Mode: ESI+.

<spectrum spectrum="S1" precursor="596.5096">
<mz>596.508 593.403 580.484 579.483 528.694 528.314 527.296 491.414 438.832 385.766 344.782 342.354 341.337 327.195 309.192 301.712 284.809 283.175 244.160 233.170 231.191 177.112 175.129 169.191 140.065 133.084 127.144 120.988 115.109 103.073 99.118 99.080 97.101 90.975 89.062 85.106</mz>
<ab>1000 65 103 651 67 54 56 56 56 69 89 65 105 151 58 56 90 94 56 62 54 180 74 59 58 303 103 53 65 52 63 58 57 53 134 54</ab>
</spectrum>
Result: Ion formula probably C32H70NO8+. Retention time: 8.9 min.

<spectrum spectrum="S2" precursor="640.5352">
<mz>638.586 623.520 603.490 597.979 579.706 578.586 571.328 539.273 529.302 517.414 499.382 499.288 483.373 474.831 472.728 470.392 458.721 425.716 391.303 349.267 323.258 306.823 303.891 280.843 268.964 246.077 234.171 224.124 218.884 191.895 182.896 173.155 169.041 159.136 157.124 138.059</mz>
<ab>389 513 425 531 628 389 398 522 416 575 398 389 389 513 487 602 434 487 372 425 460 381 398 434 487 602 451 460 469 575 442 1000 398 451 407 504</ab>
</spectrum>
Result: Ion formula probably C34H74NO9+. A better scan would help confirm this. Much of the strong signal is not assigned to this ion. Retention time: 8.9 min.

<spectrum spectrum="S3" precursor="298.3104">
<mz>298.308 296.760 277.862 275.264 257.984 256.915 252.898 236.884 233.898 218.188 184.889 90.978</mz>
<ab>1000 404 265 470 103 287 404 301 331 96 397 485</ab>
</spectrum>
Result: Ion formula probably C19H40NO+. Retention time: 8.9 min.

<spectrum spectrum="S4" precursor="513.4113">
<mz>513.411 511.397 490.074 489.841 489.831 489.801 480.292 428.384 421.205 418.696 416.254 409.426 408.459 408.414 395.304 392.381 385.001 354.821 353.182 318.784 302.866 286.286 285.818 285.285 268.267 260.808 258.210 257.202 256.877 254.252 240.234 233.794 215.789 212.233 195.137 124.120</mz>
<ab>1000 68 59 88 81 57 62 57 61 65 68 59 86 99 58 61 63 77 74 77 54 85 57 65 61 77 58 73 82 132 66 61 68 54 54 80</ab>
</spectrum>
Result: Composition C28H58NaO6+; not identified further. Another ion of the same compound would help confirm this. Retention time: 8.9 min.

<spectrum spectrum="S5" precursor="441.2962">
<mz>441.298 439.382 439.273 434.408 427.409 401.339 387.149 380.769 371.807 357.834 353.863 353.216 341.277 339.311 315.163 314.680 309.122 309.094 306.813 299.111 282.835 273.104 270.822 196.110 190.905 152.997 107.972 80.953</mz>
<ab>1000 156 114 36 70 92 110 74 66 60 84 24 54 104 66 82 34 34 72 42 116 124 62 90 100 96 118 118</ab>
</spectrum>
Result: Ion formula probably C26H42NaO4+. Another ion of the same compound would help confirm this. Retention time: 9.1 min.

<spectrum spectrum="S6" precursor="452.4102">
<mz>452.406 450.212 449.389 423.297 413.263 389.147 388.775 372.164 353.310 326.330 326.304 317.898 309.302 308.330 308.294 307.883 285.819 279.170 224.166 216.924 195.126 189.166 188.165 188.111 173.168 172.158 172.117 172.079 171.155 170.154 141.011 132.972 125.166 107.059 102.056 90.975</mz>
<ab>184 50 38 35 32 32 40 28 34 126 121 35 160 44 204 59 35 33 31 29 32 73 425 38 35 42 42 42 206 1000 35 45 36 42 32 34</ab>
<assignment>"C28H54NO3+ (precursor)" "" "" "" "" "" "" "" "" "" "C20H40NO2+" "" "" "C21H42N+" "C20H38NO+" "" "" "" "" "" "" "" "C10H22NO2+" "" "" "" "" "" "" "C10H20NO+" "" "" "" "" "" ""</assignment>
</spectrum>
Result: A weak lead: Cer 28:2;O2, C28H53NO3, [M+H]+. Retention time: 9.2 min.

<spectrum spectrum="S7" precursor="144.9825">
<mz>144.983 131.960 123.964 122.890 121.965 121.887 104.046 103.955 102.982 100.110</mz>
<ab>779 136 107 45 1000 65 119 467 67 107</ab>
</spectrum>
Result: Likely inorganic or metal-containing ion. Retention time: 9.3 min.

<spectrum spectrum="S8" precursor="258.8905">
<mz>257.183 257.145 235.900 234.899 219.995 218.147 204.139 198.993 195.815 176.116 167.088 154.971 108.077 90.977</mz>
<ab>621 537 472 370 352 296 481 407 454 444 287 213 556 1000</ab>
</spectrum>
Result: Likely inorganic or metal-containing ion. A better scan would help confirm this. Retention time: 9.8 min.

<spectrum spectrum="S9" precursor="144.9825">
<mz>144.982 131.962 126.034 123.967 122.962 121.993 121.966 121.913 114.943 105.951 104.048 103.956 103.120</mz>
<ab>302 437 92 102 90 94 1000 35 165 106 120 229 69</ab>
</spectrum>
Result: Likely iron adduct ion: FeC3H7NO2+. Retention time: 9.8 min.

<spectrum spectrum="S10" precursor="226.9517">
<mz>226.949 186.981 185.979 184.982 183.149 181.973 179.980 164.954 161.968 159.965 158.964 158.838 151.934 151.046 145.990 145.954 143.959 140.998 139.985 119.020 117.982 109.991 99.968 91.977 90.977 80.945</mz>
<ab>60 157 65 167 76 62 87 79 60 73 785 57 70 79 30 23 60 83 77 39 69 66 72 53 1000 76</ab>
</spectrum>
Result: Likely inorganic or metal-containing ion. Retention time: 9.9 min.

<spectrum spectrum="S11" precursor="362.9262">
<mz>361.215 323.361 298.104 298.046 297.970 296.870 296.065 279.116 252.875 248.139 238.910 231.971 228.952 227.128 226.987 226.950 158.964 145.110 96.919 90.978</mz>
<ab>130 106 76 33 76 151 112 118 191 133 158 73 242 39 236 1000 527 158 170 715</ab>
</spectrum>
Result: Likely inorganic or metal-containing ion. A better scan would help confirm this. Retention time: 9.9 min.

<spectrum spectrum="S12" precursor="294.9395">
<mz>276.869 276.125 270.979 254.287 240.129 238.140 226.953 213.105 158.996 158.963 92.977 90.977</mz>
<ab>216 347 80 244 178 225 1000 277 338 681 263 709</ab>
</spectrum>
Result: Likely inorganic or metal-containing ion. Retention time: 9.9 min.

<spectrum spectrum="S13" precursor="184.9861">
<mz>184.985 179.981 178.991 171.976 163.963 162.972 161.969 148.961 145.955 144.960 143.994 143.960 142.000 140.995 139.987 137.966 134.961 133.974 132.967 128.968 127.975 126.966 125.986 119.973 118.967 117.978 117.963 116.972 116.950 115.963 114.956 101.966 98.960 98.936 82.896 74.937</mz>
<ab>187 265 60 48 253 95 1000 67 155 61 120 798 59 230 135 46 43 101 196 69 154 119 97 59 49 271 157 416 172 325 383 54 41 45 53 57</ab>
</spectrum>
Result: Likely inorganic or metal-containing ion. Retention time: 10.0 min.

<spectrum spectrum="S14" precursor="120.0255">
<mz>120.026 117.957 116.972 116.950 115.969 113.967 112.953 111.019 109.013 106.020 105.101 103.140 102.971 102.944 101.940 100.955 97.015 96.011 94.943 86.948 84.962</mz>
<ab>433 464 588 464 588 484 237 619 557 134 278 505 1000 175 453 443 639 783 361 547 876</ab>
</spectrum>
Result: Likely inorganic or metal-containing ion. A better scan would help confirm this. Retention time: 10.0 min.

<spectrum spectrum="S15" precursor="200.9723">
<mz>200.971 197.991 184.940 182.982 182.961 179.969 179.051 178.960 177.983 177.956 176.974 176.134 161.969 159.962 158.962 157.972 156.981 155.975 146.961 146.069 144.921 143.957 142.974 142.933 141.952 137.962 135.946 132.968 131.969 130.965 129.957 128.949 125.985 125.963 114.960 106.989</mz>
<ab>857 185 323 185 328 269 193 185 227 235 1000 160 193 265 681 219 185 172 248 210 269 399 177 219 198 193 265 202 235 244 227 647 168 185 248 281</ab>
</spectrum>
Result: Mass differences fit H2O to 182.961, C2H2O to 158.962, CO2 to 156.981. Retention time: 10.0 min.

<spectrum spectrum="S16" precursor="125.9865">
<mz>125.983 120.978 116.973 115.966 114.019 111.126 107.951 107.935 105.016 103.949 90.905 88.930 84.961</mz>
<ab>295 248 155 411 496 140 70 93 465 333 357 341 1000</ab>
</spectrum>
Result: Likely calcium adduct ion: CaC3H4NO2+. A better scan would help confirm this. Retention time: 10.0 min.

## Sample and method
Study organism: Homo sapiens
MS platform: maXis
Study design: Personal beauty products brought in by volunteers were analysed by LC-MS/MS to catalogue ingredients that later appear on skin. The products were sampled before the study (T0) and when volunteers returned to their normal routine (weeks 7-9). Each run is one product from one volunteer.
Material: personal beauty product
Method: UPLC-Q-TOF maXis positive mode
Project: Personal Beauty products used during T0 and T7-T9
